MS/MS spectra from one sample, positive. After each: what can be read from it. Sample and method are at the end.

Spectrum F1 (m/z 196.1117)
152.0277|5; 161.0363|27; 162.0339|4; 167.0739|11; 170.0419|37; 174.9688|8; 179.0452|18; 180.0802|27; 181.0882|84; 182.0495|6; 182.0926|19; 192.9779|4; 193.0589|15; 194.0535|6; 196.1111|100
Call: Ion formula probably C14H14N+. tR 5.8 min.

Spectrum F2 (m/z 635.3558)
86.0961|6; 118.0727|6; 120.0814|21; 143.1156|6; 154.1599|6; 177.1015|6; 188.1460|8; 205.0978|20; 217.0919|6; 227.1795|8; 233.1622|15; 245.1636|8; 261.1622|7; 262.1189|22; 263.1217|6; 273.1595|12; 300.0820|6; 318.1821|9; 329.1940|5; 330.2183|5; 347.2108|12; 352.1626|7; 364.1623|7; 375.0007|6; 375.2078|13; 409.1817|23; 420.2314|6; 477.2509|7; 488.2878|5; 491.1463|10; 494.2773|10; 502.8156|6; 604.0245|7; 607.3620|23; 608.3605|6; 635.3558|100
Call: Neutral losses: CO to 607.3620. C34H47N6O6+; most likely C34H46N6O6 as [M+H]+. No structure assigned. Confidence 0.74. tR 5.7 min.
Chance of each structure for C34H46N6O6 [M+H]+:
CC(C)CC1NC(=O)CNC(=O)C(CC(C)C)NC(=O)C(Cc2ccccc2)NC(=O)CNC(=O)C(Cc2ccccc2)NC1=O (38%)
CC(C)CC1NC(=O)CNC(=O)C(Cc2ccccc2)NC(=O)C(CC(C)C)NC(=O)CNC(=O)C(Cc2ccccc2)NC1=O (5%)
CCC(C)C1NC(=O)CNC(=O)C(Cc2ccccc2)NC(=O)CNC(=O)C(C(C)CC)NC(=O)C(Cc2ccccc2)NC1=O (in silico) (3%)
something else (54%)

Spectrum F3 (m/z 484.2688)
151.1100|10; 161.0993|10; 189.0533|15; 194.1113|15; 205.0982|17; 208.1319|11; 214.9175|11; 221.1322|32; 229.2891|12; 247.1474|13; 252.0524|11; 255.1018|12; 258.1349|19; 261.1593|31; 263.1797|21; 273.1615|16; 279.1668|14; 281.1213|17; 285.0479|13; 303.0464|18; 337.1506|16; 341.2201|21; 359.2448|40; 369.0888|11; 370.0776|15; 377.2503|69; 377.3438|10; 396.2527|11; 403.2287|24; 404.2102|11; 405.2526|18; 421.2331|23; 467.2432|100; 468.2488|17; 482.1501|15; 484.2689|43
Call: Neutral losses: NH3 to 467.2432. Ion formula probably C28H38NO6+. This scan alone may not settle the call. Confidence 0.82. tR 5.7 min.

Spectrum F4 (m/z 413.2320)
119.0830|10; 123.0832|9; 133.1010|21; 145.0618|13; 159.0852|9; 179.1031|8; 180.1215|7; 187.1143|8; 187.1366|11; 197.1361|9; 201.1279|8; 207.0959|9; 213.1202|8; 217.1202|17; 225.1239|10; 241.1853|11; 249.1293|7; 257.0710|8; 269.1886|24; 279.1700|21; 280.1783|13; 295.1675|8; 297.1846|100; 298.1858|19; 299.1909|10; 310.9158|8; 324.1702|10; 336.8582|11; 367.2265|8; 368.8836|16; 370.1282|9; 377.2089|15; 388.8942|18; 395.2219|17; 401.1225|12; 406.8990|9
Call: Neutral losses: H2O to 395.2219, 2 H2O to 377.2089. Ion formula probably C25H33O5+. Confidence 0.89. tR 6.0 min.

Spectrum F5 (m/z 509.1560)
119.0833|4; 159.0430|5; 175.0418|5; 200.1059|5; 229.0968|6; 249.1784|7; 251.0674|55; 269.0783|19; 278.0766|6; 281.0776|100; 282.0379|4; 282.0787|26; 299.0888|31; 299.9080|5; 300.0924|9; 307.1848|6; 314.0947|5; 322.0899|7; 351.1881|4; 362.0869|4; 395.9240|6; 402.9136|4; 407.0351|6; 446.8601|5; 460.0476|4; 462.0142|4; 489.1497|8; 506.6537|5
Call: C29H26NaO7+; most likely C29H26O7 as [M+Na]+. No structure assigned. This scan alone may not settle the call. Confidence 0.86. tR 6.0 min.

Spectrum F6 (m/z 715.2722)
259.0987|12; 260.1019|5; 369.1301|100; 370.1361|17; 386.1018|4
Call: Ion formula C38H44NaO12+; adduct and structure open. This scan alone may not settle the call. Confidence 0.93. tR 6.0 min.

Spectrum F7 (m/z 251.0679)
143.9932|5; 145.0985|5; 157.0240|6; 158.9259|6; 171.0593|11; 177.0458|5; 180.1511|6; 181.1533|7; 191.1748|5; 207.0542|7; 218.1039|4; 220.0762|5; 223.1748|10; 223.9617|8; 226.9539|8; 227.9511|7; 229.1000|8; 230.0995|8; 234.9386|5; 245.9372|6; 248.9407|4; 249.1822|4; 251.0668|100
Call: Ion formula C14H12NaO3+; adduct and structure open. This ion alone may not settle the call. tR 6.0 min.

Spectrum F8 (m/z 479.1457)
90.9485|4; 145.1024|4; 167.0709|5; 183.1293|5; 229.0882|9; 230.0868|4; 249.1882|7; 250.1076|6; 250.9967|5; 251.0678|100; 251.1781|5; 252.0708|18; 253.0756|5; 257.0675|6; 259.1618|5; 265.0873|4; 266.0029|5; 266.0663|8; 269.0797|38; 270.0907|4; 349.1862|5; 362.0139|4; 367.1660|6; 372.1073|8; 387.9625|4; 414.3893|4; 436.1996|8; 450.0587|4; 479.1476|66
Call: Ion formula C28H24NaO6+; adduct and structure open. This scan alone may not settle the call. Confidence 0.97. tR 6.0 min.

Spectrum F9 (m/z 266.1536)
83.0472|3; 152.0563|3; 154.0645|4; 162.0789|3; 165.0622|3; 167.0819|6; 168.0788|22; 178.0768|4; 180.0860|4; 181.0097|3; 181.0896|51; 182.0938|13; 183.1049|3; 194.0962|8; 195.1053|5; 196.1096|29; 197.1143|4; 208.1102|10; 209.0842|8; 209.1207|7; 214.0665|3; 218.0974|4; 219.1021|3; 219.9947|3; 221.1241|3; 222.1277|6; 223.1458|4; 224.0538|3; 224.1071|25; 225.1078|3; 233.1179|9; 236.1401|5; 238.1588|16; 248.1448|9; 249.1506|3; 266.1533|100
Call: Neutral losses: CO to 238.1588, C3H6 to 224.1071. Ion formula C18H20NO+; adduct and structure open. Confidence 1.00. tR 5.8 min.

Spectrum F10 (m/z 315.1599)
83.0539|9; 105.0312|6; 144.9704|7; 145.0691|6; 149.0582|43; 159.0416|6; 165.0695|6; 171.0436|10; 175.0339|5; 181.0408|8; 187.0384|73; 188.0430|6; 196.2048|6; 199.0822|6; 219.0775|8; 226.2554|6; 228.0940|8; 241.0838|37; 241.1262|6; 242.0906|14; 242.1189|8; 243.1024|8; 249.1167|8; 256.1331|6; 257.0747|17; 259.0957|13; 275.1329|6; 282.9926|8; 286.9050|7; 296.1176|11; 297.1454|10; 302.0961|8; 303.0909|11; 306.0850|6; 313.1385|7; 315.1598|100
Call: Neutral losses: C4H8 to 259.0957. C19H23O4+; most likely C19H22O4 as [M+H]+. No structure assigned. Confidence 0.78. tR 5.7 min.
Chance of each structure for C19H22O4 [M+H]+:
CC(C)=CCc1c2c(cc3ccc(=O)oc13)CC(C(C)(C)O)O2 (13%)
C=CC(C)(C)c1cc2cc3c(cc2oc1=O)OC(C(C)(C)O)C3 (6%)
something else (81%)

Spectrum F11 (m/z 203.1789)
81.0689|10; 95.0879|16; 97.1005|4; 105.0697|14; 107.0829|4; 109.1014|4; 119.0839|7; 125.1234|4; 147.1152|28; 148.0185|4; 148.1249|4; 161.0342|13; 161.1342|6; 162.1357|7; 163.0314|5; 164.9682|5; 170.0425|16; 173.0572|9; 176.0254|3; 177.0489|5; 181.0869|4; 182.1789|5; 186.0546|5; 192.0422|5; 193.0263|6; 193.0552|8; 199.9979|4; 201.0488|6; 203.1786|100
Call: Neutral losses: C4H8 to 147.1152. Ion formula C15H23+; adduct and structure open. tR 5.7 min.

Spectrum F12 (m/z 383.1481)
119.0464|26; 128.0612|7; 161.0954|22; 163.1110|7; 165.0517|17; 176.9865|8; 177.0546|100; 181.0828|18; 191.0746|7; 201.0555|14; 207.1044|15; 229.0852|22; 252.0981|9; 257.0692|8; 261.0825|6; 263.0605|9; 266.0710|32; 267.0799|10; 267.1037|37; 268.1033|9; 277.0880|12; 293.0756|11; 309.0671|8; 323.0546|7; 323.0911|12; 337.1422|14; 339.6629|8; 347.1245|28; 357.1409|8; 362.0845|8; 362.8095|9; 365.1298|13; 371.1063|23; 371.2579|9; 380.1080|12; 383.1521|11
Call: Neutral losses: 2 H2O to 347.1245, CH2O2 to 337.1422. Ion formula probably C22H23O6+. Confidence 0.57. tR 5.7 min.
Chance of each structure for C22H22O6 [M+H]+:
COc1cc(C=CC(=O)C=C(O)C=Cc2ccc(OC)c(OC)c2)ccc1O (4%)
COc1cc(C=CC(=O)CC(=O)C=Cc2ccc(OC)c(OC)c2)ccc1O (3%)
COc1cc(C=CC(=O)C(C)=C(O)C=Cc2ccc(O)c(OC)c2)ccc1O (3%)
something else (90%)

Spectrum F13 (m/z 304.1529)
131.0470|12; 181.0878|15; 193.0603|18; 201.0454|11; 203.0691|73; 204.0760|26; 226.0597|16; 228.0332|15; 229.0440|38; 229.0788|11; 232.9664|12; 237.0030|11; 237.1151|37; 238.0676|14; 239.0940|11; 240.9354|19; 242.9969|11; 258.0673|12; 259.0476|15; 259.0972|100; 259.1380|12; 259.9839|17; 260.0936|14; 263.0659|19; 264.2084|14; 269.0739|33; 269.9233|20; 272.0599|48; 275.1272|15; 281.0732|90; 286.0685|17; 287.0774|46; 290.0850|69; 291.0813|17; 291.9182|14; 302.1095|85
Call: Ion formula probably C17H22NO4+. This scan alone may not settle the call. Much of the strong signal is not assigned to this ion. tR 6.0 min.

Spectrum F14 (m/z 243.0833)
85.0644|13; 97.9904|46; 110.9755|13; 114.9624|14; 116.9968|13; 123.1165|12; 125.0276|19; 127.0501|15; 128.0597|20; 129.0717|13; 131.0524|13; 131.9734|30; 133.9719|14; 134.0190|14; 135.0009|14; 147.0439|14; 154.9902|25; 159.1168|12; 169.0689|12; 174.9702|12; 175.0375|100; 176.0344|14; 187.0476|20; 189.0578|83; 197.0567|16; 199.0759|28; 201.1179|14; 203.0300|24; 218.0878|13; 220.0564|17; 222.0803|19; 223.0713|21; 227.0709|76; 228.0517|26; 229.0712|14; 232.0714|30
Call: No confident formula. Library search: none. tR 5.9 min.

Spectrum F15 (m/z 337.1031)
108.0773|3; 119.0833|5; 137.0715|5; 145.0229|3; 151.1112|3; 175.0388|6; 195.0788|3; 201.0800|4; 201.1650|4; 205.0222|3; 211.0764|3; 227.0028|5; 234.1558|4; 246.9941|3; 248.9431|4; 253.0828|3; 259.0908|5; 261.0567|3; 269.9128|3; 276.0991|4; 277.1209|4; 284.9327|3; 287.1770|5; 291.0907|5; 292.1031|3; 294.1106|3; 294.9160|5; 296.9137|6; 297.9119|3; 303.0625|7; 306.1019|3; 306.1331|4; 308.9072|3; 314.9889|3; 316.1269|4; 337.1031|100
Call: Ion formula probably C18H18NaO5+. This ion alone may not settle the call. tR 5.7 min.

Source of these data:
Sample origin: Citrus sinensis
MS platform: maXis 4G
Preparation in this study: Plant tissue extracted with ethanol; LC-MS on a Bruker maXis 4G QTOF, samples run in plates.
Hlb disease rating: 3.5
Genotype: rootstock: Swingle
Health: Sick
Strain: Hamlin
Material: Roots
Project: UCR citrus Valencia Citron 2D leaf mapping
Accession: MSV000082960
